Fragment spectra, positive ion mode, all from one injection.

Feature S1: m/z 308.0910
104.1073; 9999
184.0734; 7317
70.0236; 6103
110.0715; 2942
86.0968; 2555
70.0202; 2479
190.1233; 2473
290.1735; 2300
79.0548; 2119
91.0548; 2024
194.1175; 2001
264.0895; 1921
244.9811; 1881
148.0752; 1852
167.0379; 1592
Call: By mass alone: 104.1073 C5H14NO+, 91.0548 C7H7+, 86.0968 C5H12N+, 79.0548 C6H7+. Often a marker: 104.1073 (choline), 91.0548 (benzyl or tropylium); isomers are possible. No confident formula. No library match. RT 202 s.

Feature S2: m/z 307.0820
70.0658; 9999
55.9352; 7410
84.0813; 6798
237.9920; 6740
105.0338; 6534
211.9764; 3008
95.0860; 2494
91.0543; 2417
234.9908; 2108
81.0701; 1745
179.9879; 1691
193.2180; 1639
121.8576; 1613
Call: Ion formula probably C16H11N4O3+. This spectrum alone may not be enough to confirm it. RT 208 s.

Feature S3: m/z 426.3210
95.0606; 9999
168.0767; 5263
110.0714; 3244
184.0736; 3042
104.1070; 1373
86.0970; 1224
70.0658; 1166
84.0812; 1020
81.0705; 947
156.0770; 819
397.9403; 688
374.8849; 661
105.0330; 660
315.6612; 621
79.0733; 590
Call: By mass alone: 104.1070 C5H14NO+, 95.0606 C5H7N2+, 86.0970 C5H12N+, 84.0812 C5H10N+, 81.0705 C6H9+, 70.0658 C4H8N+. No confident formula. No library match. RT 210 s.

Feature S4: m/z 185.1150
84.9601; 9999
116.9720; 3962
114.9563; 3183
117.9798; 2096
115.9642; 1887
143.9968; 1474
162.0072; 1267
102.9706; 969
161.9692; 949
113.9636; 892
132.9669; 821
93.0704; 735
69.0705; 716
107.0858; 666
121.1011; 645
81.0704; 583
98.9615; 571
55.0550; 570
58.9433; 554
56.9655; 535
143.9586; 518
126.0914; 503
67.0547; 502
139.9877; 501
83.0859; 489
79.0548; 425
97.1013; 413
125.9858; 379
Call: Likely inorganic or metal-containing ion. A better scan would help confirm this. Estimated probability 0.78. RT 209 s.

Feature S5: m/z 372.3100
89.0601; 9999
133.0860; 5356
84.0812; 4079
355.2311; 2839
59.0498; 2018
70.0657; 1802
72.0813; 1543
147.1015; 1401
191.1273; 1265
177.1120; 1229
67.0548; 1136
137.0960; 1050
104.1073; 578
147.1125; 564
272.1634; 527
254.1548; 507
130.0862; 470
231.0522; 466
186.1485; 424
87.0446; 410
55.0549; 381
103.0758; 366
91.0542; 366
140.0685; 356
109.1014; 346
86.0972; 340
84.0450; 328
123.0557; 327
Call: Ion formula probably C21H42NO4+. Estimated probability 0.60. RT 201 s.
Peak assignments: 59.0498 C3H7O+; 67.0548 C5H7+; 70.0657 C4H8N+; 72.0813 C4H10N+; 84.0812 C5H10N+; 87.0446 C4H7O2+; 104.1073 C5H14NO+; 130.0862 C6H12NO2+; 137.0960 C9H13O+; 147.1015 C7H15O3+; 186.1485 C10H20NO2+ (loss of C11H22O2); 191.1273 C9H19O4+ (loss of C12H23N)

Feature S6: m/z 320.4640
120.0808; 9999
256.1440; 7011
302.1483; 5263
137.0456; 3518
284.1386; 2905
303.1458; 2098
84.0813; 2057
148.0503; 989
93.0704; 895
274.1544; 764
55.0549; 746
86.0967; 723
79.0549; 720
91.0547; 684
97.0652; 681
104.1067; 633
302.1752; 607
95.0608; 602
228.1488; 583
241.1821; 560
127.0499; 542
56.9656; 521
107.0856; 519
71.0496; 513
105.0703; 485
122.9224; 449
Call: By mass alone: 107.0856 C8H11+, 104.1067 C5H14NO+, 95.0608 C5H7N2+, 93.0704 C7H9+, 91.0547 C7H7+, 86.0967 C5H12N+, 84.0813 C5H10N+, 79.0549 C6H7+, 55.0549 C4H7+. Often a marker: 84.0813 (lysine or pipecolate immonium); isomers are possible. No confident formula. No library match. RT 206 s.

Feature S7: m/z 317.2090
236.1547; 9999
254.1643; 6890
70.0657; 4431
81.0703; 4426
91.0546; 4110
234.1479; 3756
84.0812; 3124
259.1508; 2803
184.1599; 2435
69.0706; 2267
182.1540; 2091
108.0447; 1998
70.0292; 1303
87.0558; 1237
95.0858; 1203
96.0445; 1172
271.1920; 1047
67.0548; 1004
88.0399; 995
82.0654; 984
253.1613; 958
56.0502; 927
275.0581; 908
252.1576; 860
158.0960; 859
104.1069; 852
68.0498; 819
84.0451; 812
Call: By mass alone: 104.1069 C5H14NO+, 95.0858 C7H11+, 91.0546 C7H7+, 88.0399 C3H6NO2+, 87.0558 C3H7N2O+, 84.0812 C5H10N+, 84.0451 C4H6NO+, 82.0654 C5H8N+, 81.0703 C6H9+, 70.0657 C4H8N+, 70.0292 C3H4NO+, 69.0706 C5H9+, 68.0498 C4H6N+, 67.0548 C5H7+, 56.0502 C3H6N+. Often a marker: 91.0546 (benzyl or tropylium), 84.0812 (lysine or pipecolate immonium), 70.0657 (proline immonium); isomers are possible. No confident formula. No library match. RT 204 s.

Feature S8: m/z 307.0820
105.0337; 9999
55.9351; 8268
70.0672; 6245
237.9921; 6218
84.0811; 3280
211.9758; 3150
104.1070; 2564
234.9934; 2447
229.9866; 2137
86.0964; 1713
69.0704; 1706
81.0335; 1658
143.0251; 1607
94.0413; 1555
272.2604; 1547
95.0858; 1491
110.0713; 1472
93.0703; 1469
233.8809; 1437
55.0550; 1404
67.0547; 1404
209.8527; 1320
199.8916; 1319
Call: By mass alone: 104.1070 C5H14NO+, 95.0858 C7H11+, 93.0703 C7H9+, 86.0964 C5H12N+, 84.0811 C5H10N+, 69.0704 C5H9+, 67.0547 C5H7+, 55.0550 C4H7+. Often a marker: 104.1070 (choline), 86.0964 (leucine or isoleucine immonium), 84.0811 (lysine or pipecolate immonium); isomers are possible. No confident formula. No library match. RT 210 s.

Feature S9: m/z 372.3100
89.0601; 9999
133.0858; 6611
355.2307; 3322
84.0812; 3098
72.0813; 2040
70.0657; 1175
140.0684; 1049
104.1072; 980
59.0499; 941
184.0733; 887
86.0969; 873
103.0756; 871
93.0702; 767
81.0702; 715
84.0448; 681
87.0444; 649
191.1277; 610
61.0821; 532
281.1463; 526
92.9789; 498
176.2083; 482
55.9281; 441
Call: Ion formula probably C21H42NO4+. Estimated probability 0.60. RT 202 s.
Peak assignments: 59.0499 C3H7O+; 70.0657 C4H8N+; 72.0813 C4H10N+; 81.0702 C6H9+; 84.0448 C4H6NO+; 84.0812 C5H10N+; 86.0969 C5H12N+; 87.0444 C4H7O2+; 93.0702 C7H9+; 103.0756 C5H11O2+; 104.1072 C5H14NO+; 191.1277 C9H19O4+ (loss of C12H23N)

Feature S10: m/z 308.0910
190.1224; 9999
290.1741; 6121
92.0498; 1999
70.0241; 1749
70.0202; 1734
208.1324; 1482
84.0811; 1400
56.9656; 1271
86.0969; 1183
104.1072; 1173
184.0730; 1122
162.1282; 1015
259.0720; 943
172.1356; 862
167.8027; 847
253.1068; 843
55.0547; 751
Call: Ion formula probably C17H11N5Na+. A better scan would help confirm this. RT 207 s.

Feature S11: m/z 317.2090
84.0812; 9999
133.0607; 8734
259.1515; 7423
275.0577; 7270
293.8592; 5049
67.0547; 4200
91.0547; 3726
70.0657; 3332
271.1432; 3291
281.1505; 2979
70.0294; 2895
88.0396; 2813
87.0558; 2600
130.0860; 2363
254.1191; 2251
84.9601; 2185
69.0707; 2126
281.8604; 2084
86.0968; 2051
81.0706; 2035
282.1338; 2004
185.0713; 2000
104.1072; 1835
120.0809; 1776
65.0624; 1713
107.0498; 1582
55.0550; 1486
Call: By mass alone: 104.1072 C5H14NO+, 91.0547 C7H7+, 88.0396 C3H6NO2+, 87.0558 C3H7N2O+, 86.0968 C5H12N+, 84.0812 C5H10N+, 81.0706 C6H9+, 70.0657 C4H8N+, 70.0294 C3H4NO+, 69.0707 C5H9+, 67.0547 C5H7+, 55.0550 C4H7+. Often a marker: 104.1072 (choline), 91.0547 (benzyl or tropylium), 86.0968 (leucine or isoleucine immonium); isomers are possible. No confident formula. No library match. RT 205 s.

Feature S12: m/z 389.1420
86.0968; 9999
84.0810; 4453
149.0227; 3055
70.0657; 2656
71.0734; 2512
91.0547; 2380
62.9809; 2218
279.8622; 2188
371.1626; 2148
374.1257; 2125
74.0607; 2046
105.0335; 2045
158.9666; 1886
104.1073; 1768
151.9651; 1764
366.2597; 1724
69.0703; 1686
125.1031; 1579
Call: By mass alone: 104.1073 C5H14NO+, 91.0547 C7H7+, 86.0968 C5H12N+, 84.0810 C5H10N+, 74.0607 C3H8NO+, 70.0657 C4H8N+, 69.0703 C5H9+. Often a marker: 104.1073 (choline), 91.0547 (benzyl or tropylium), 86.0968 (leucine or isoleucine immonium); isomers are possible. No confident formula. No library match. RT 210 s.

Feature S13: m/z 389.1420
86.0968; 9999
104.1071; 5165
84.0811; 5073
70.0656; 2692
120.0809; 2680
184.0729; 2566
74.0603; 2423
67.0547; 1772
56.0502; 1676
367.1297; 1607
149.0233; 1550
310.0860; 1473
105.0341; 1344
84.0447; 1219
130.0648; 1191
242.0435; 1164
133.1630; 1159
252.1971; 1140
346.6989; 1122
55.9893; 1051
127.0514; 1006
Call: By mass alone: 120.0809 C8H10N+, 104.1071 C5H14NO+, 86.0968 C5H12N+, 84.0811 C5H10N+, 84.0447 C4H6NO+, 74.0603 C3H8NO+, 70.0656 C4H8N+, 67.0547 C5H7+, 56.0502 C3H6N+. Often a marker: 120.0809 (phenylalanine immonium), 104.1071 (choline), 84.0811 (lysine or pipecolate immonium); isomers are possible. No confident formula. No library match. RT 209 s.

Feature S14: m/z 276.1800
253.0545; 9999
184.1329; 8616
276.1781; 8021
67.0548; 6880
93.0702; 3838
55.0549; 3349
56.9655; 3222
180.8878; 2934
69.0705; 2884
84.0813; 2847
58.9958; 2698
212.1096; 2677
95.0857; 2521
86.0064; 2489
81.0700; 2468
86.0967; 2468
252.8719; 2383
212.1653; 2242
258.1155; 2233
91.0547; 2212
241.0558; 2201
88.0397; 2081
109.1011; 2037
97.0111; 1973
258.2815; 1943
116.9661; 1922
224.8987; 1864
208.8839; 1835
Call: C13H26NO5+; most likely C13H25NO5 as [M+H]+. No structure assigned. A better scan would help confirm this. Estimated probability 0.90. RT 201 s.
Peak assignments: 55.0549 C4H7+; 67.0548 C5H7+; 69.0705 C5H9+; 81.0700 C6H9+ (loss of C7H17NO5); 84.0813 C5H10N+ (loss of C8H16O5); 86.0967 C5H12N+ (loss of C8H14O5); 88.0397 C3H6NO2+ (loss of C10H20O3); 91.0547 C7H7+ (loss of C6H19NO5); 93.0702 C7H9+ (loss of C6H17NO5); 95.0857 C7H11+ (loss of C6H15NO5); 109.1011 C8H13+ (loss of C5H13NO5); 184.1329 C10H18NO2+ (loss of C3H8O3); 212.1653 C12H22NO2+ (loss of CH2O2 + H2O); 276.1781 C13H26NO5+ (precursor)

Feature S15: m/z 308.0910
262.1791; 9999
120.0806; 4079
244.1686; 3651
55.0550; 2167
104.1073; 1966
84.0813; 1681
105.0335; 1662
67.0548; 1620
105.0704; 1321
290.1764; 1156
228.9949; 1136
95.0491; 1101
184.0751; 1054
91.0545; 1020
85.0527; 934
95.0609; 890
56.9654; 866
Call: Ion formula probably C17H11N5Na+. A better scan would help confirm this. RT 210 s.

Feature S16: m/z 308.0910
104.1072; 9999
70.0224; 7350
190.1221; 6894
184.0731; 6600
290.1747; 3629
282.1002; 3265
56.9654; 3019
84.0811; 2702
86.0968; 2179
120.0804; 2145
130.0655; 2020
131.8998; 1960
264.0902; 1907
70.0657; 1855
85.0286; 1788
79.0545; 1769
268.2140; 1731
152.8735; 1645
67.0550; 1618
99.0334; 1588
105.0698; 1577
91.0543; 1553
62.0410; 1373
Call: By mass alone: 130.0655 C9H8N+, 104.1072 C5H14NO+, 91.0543 C7H7+, 86.0968 C5H12N+, 85.0286 C4H5O2+, 84.0811 C5H10N+, 79.0545 C6H7+, 70.0657 C4H8N+, 67.0550 C5H7+. Often a marker: 130.0655 (indole methylene), 104.1072 (choline), 91.0543 (benzyl or tropylium); isomers are possible. No confident formula. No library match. RT 205 s.

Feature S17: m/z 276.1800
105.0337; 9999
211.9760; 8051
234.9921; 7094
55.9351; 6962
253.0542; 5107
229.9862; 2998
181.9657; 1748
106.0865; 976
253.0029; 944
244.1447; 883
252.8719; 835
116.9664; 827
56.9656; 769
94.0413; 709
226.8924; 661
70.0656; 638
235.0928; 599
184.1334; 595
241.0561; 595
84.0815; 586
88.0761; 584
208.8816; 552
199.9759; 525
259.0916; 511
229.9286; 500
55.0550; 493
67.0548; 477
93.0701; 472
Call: The ion is C13H26NO5+. A better scan would help confirm this. Much of the strong signal is not assigned to this ion. RT 209 s.

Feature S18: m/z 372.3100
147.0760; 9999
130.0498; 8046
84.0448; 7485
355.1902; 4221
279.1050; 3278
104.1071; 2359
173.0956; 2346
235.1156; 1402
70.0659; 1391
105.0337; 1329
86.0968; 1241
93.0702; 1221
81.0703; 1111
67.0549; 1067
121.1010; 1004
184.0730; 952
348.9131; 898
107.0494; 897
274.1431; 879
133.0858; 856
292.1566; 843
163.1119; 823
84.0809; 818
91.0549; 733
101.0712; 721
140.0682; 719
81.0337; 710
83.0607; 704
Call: Ion formula probably C21H42NO4+. This spectrum alone may not be enough to confirm it. Estimated probability 0.71. RT 209 s.
Peak assignments: 67.0549 C5H7+; 70.0659 C4H8N+; 81.0337 C5H5O+; 81.0703 C6H9+; 84.0448 C4H6NO+; 84.0809 C5H10N+; 86.0968 C5H12N+; 91.0549 C7H7+; 93.0702 C7H9+; 104.1071 C5H14NO+; 105.0337 C7H5O+; 107.0494 C7H7O+; 121.1010 C9H13+; 130.0498 C5H8NO3+; 163.1119 C11H15O+; 173.0956 C12H13O+ (loss of C9H29NO3)

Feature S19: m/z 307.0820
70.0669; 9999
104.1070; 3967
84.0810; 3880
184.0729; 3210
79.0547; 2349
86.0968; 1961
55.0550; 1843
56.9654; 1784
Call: By mass alone: 104.1070 C5H14NO+, 86.0968 C5H12N+, 84.0810 C5H10N+, 79.0547 C6H7+, 55.0550 C4H7+. Often a marker: 104.1070 (choline), 84.0810 (lysine or pipecolate immonium); isomers are possible. No confident formula. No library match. RT 202 s.

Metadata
Species: Papio
Instrument: Q Exactive
Study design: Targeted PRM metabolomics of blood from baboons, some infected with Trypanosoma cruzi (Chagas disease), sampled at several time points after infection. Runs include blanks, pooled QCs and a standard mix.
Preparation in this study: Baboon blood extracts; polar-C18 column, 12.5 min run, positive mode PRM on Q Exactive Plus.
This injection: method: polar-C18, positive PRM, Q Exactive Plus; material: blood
Title: Massive UTEP BB Pos PRM 04192019
